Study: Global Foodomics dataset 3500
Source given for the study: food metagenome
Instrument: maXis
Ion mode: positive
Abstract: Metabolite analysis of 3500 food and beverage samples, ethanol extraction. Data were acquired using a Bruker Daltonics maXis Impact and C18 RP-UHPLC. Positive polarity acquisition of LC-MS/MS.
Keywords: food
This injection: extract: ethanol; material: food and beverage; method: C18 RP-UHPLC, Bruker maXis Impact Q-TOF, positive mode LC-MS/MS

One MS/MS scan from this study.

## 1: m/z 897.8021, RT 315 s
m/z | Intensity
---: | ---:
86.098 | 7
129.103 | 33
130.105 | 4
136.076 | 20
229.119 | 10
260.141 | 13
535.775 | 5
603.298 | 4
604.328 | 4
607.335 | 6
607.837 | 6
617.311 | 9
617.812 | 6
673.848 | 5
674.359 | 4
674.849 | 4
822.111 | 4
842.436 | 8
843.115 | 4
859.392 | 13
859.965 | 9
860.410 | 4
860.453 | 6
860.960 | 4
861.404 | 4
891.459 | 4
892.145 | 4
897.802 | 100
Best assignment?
By mass alone: 136.076 C8H10NO+. No formula scored well. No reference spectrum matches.
